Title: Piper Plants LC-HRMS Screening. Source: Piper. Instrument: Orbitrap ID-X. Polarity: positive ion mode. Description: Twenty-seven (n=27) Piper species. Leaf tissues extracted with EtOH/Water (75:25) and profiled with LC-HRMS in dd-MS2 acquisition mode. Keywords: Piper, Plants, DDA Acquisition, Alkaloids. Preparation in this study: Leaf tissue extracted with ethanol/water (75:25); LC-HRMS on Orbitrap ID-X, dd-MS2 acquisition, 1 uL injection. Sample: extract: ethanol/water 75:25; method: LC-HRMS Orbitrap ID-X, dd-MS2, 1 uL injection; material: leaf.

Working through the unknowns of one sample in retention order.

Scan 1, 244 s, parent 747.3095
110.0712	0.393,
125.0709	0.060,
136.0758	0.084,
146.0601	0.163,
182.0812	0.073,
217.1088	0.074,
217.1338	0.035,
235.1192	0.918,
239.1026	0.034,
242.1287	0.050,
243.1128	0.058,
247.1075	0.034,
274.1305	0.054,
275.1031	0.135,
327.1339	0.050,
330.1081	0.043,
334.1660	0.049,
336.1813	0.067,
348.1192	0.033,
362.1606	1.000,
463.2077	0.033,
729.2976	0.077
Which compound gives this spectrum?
Likely formula C36H42N8O10 ([M+H]+, ion C36H43N8O10+). (p = 0.76).
Assigned peaks: 729.2976 = C36H41N8O9+ | 334.1660 = C19H20N5O+ | 243.1128 = C14H15N2O2+ | 242.1287 = C14H16N3O+ | 235.1192 = C11H15N4O2+ | 217.1088 = C11H13N4O+ | 182.0812 = C9H12NO3+ | 146.0601 = C9H8NO+ | 136.0758 = C8H10NO+ | 125.0709 = C6H9N2O+ | 110.0712 = C5H8N3+

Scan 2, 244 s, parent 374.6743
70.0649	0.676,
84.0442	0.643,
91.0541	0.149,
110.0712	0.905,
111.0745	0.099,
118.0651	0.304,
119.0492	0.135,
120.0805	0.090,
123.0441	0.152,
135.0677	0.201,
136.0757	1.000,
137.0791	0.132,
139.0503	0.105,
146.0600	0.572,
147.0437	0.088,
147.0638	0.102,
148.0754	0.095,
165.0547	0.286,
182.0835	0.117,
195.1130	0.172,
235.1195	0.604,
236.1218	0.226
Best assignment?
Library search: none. No confident formula. Small ions: 139.0503 C6H7N2O2+, 136.0757 C8H10NO+, 123.0441 C7H7O2+, 120.0805 C8H10N+, 118.0651 C8H8N+, 110.0712 C5H8N3+, 91.0541 C7H7+, 84.0442 C4H6NO+, 70.0649 C4H8N+. Commonly read as 136.0757 (tyrosine immonium), 110.0712 (histidine immonium), 84.0442 (glutamate or glutamine fragment), though other structures fit.

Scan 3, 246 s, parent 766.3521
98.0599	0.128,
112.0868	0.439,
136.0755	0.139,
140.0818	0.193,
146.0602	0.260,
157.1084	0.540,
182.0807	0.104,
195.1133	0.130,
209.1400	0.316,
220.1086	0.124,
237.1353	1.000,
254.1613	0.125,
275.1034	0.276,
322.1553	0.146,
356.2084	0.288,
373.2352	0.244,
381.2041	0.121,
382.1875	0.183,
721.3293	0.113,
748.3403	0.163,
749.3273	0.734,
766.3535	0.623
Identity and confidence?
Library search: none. No confident formula. Neutral losses: H2O to 748.3403, CH3NO to 721.3293. Small ions: 157.1084 C6H13N4O+, 140.0818 C6H10N3O+, 136.0755 C8H10NO+, 112.0868 C5H10N3+, 98.0599 C5H8NO+.

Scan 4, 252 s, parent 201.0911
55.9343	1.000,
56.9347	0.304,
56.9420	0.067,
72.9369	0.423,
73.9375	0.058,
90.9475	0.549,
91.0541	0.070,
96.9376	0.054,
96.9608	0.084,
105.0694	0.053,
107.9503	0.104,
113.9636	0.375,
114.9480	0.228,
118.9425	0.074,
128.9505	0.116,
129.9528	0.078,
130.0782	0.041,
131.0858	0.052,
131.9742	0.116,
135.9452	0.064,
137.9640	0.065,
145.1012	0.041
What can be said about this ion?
Tentative composition C13H13O2+. This ion alone may not settle the call. Much of the strong signal is not assigned to this ion.

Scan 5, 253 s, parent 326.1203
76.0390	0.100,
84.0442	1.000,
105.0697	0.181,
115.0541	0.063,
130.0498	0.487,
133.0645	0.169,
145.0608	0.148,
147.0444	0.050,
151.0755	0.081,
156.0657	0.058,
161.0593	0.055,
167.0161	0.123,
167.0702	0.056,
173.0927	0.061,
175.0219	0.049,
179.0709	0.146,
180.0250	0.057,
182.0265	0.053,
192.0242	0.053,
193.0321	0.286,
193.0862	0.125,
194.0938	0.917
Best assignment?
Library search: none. Tentative formulas, best first: C13H21NNaO7+, score 0.08. Small ions: 167.0702 C9H11O3+, 156.0657 C7H10NO3+, 151.0755 C9H11O2+, 145.0608 C5H9N2O3+, 130.0498 C5H8NO3+, 115.0541 C9H7+, 105.0697 C8H9+, 84.0442 C4H6NO+, 76.0390 C2H6NO2+. Commonly read as 84.0442 (glutamate or glutamine fragment), though other structures fit.

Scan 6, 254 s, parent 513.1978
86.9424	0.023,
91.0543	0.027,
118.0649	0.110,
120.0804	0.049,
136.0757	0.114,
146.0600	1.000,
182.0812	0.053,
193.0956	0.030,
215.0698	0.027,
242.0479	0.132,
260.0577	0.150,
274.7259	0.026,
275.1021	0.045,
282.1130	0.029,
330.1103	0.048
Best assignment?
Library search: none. Tentative formulas, best first: C25H29N4O8+, score 0.12. Small ions: 136.0757 C8H10NO+, 118.0649 C8H8N+.

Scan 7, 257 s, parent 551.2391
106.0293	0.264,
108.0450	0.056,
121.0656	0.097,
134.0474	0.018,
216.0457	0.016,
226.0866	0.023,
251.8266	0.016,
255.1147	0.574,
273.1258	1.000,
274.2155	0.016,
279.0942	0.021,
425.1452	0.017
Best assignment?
Tentative composition C30H35N2O8+. This ion alone may not settle the call.

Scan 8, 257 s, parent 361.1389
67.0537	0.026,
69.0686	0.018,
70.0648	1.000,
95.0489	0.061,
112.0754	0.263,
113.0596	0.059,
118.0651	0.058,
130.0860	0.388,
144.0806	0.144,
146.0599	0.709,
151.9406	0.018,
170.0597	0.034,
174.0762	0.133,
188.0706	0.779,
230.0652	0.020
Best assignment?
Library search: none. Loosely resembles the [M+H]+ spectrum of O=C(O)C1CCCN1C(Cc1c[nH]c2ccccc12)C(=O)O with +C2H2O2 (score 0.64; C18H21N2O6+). Tentative formulas, best first: C18H21N2O6+, score 0.65. If right, neutral C18H20N2O6, [M+H]+. Under C18H21N2O6+: main product ions: 188.0706 C11H10NO2+, 174.0762 C7H12NO4+, 146.0599 C9H8NO+, 144.0806 C10H10N+, 130.0860 C6H12NO2+, 118.0651 C8H8N+, 113.0596 C6H9O2+, 112.0754 C6H10NO+, 95.0489 C6H7O+, 70.0648 C4H8N+.

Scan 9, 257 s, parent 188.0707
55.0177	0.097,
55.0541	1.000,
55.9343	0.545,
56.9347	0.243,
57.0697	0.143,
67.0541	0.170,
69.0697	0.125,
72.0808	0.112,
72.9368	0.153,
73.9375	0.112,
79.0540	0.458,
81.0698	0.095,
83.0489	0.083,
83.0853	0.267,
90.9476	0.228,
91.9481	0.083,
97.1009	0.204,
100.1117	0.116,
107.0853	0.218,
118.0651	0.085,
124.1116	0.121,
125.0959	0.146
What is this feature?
Tentative composition C11H10NO2+. Much of the strong signal is not assigned to this ion.

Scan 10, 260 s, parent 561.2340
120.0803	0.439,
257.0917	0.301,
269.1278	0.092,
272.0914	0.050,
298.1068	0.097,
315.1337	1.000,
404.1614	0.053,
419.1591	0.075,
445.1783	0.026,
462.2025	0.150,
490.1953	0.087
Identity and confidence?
Tentative composition C30H33N4O7+. (p = 0.71).
Ranked candidates for C30H32N4O7 [M+H]+: Cc1c(NC(=O)C(Cc2ccccc2)NC(=O)C(C)NC(=O)C(C)N)ccc2oc(=O)c3c(c12)C(=O)CCCC3=O (0.12) | none of these (0.88)
Assigned peaks: 490.1953 = C27H28N3O6+ | 462.2025 = C26H28N3O5+ | 419.1591 = C24H23N2O5+ | 315.1337 = C17H19N2O4+ | 298.1068 = C17H16NO4+ | 272.0914 = C15H14NO4+ | 269.1278 = C16H17N2O2+ | 257.0917 = C14H13N2O3+ | 120.0803 = C8H10N+

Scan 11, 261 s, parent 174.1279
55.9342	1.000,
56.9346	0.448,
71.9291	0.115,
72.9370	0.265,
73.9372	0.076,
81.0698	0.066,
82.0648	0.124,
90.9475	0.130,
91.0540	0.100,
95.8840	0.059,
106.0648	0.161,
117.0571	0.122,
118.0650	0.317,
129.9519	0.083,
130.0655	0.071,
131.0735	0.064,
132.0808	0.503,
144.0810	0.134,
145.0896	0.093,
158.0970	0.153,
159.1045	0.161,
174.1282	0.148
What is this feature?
Likely formula C12H15N ([M+H]+, ion C12H16N+). Much of the strong signal is not assigned to this ion.

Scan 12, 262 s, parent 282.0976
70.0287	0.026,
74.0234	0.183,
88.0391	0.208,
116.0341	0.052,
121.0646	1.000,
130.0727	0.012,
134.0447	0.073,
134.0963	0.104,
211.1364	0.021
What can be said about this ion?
Tentatively 2-[[2-(4-methoxyphenyl)acetyl]amino]butanedioic acid, COc1ccc(CC(=O)NC(CC(=O)O)C(=O)O)cc1 (C13H15NO6, [M+H]+). Likely class: Carboxylic acids and derivatives. (p = 0.57).
Ranked candidates for C13H15NO6 [M+H]+: 2-[[2-(4-methoxyphenyl)acetyl]amino]butanedioic acid, COc1ccc(CC(=O)NC(CC(=O)O)C(=O)O)cc1 (0.57) | none of these (0.43)
Assigned peaks: 134.0963 = C9H12N+ | 134.0447 = C4H8NO4+ | 121.0646 = C8H9O+ | 116.0341 = C4H6NO3+ | 88.0391 = C3H6NO2+ | 74.0234 = C2H4NO2+

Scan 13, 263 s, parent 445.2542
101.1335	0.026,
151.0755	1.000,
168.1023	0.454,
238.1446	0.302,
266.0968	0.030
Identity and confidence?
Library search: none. No confident formula. Small ions: 168.1023 C9H14NO2+, 151.0755 C9H11O2+.

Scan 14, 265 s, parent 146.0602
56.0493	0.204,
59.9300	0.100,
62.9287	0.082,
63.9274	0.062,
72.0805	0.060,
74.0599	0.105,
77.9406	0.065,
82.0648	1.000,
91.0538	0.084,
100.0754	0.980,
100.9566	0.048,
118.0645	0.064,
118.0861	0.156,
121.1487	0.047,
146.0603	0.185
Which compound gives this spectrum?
The ion is C9H8NO+.

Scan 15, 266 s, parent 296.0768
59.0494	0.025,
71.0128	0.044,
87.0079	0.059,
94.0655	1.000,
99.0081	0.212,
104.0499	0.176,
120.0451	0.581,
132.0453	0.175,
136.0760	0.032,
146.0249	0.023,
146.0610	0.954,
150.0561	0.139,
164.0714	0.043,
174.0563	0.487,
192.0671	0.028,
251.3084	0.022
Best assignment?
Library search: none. No confident formula. Neutral losses: C6H8O6 to 120.0451. Small ions: 104.0499 C7H6N+, 99.0081 C4H3O3+, 94.0655 C6H8N+, 87.0079 C3H3O3+.

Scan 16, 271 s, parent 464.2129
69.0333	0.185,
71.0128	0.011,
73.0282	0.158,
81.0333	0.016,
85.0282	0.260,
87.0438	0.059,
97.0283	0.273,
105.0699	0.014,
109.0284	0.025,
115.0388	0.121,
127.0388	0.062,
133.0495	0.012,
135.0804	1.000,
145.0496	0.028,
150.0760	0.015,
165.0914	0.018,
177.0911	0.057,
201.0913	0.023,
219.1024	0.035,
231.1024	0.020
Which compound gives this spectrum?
Tentatively COc1ccc(CCOC2OC(COC3OC(CO)C(O)C3O)C(O)C(O)C2O)cc1 or a related isomer (C20H30O11, [M+NH4]+). Likely class: Organooxygen compounds. (p = 0.51).
Ranked candidates for C20H30O11 [M+NH4]+: COc1ccc(CCOC2OC(COC3OC(CO)C(O)C3O)C(O)C(O)C2O)cc1 (0.36) | COc1ccc(CCOC2OC(COC3OCC(O)C(O)C3O)C(O)C(O)C2O)cc1 (0.04) | none of these (0.60)
Assigned peaks: 177.0911 = C11H13O2+ | 135.0804 = C9H11O+ | 127.0388 = C6H7O3+ | 115.0388 = C5H7O3+ | 97.0283 = C5H5O2+ | 87.0438 = C4H7O2+ | 85.0282 = C4H5O2+ | 73.0282 = C3H5O2+ | 69.0333 = C4H5O+

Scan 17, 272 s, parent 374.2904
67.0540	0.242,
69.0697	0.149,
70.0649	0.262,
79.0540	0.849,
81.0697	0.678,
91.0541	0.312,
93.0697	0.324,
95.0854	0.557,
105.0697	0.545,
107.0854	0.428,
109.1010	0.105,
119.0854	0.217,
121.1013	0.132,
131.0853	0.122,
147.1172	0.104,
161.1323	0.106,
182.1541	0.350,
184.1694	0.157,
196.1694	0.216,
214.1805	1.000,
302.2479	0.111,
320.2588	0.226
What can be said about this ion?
Likely formula C20H39NO5 ([M+H]+, ion C20H40NO5+). (p = 0.84).
Assigned peaks: 320.2588 = C20H34NO2+ | 302.2479 = C20H32NO+ | 214.1805 = C12H24NO2+ | 196.1694 = C12H22NO+ | 184.1694 = C11H22NO+ | 182.1541 = C11H20NO+ | 161.1323 = C12H17+ | 147.1172 = C11H15+ | 131.0853 = C10H11+ | 121.1013 = C9H13+ | 119.0854 = C9H11+ | 109.1010 = C8H13+ | 107.0854 = C8H11+ | 105.0697 = C8H9+ | 95.0854 = C7H11+ | 93.0697 = C7H9+ | 91.0541 = C7H7+ | 81.0697 = C6H9+ | 79.0540 = C6H7+ | 70.0649 = C4H8N+ | 69.0697 = C5H9+ | 67.0540 = C5H7+

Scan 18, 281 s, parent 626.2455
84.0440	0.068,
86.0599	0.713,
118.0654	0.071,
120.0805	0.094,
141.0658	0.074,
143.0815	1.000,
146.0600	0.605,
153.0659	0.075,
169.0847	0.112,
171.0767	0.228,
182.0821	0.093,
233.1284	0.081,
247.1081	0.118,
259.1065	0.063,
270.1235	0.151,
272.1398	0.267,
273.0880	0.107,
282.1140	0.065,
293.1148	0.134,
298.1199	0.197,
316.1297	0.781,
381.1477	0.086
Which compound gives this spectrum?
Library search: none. Tentative formulas, best first: C33H37N3NaO8+, score 0.14. Small ions: 171.0767 C7H11N2O3+, 153.0659 C7H9N2O2+, 143.0815 C6H11N2O2+, 141.0658 C6H9N2O2+, 120.0805 C8H10N+, 118.0654 C8H8N+, 86.0599 C4H8NO+, 84.0440 C4H6NO+.

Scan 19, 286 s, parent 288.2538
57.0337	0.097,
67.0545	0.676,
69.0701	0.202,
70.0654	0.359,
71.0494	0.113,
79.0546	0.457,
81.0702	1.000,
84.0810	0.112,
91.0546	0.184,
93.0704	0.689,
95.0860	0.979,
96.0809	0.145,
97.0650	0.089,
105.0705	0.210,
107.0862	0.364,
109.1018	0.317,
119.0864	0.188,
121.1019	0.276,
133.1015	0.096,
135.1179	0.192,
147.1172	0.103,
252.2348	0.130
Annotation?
Likely formula C16H33NO3 ([M+H]+, ion C16H34NO3+). (p = 0.81).
Assigned peaks: 147.1172 = C11H15+ | 133.1015 = C10H13+ | 121.1019 = C9H13+ | 109.1018 = C8H13+ | 107.0862 = C8H11+ | 105.0705 = C8H9+ | 97.0650 = C6H9O+ | 96.0809 = C6H10N+ | 95.0860 = C7H11+ | 93.0704 = C7H9+ | 91.0546 = C7H7+ | 84.0810 = C5H10N+ | 81.0702 = C6H9+ | 79.0546 = C6H7+ | 71.0494 = C4H7O+ | 70.0654 = C4H8N+ | 69.0701 = C5H9+ | 67.0545 = C5H7+ | 57.0337 = C3H5O+

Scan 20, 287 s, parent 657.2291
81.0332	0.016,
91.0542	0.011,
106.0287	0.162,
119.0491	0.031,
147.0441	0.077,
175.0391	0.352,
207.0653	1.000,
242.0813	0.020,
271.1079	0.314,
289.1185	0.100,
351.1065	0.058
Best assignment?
Tentative composition C32H37N2O13+. (p = 0.60).
Assigned peaks: 351.1065 = C17H19O8+ | 289.1185 = C15H17N2O4+ | 271.1079 = C15H15N2O3+ | 207.0653 = C11H11O4+ | 175.0391 = C10H7O3+ | 147.0441 = C9H7O2+ | 106.0287 = C6H4NO+

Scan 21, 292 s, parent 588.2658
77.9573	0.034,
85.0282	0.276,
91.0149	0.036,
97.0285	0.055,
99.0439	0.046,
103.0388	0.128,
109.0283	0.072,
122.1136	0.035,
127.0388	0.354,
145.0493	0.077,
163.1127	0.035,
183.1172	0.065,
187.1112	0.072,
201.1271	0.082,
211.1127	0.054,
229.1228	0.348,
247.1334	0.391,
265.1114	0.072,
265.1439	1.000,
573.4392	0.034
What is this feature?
Likely formula C27H38O13 ([M+NH4]+, ion C27H42NO13+). (p = 0.81).
Ranked candidates for C27H38O13 [M+NH4]+: C=C1C(=O)OC2CC(=C)C3CC(OC4OC(CO)C(O)C(OC5OC(CO)C(O)C(O)C5O)C4O)C(=C)C3CC12 (0.06) | C=C1C(=O)OC2CC(=C)C3CC(OC4OC(CO)C(OC5OC(CO)C(O)C(O)C5O)C(O)C4O)C(=C)C3CC12 (0.05) | none of these (0.89)
Assigned peaks: 265.1439 = C15H21O4+ | 247.1334 = C15H19O3+ | 229.1228 = C15H17O2+ | 201.1271 = C14H17O+ | 187.1112 = C13H15O+ | 183.1172 = C14H15+ | 145.0493 = C6H9O4+ | 127.0388 = C6H7O3+ | 109.0283 = C6H5O2+ | 103.0388 = C4H7O3+ | 99.0439 = C5H7O2+ | 97.0285 = C5H5O2+ | 85.0282 = C4H5O2+

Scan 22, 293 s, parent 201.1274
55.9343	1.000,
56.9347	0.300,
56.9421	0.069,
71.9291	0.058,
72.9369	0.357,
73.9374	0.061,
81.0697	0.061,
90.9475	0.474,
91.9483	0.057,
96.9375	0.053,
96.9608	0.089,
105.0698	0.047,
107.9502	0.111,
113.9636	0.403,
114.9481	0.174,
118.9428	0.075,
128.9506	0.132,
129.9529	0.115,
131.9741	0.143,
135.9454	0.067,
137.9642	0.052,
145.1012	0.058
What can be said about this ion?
Reads as inorganic or metal-containing ion. (p = 0.80)
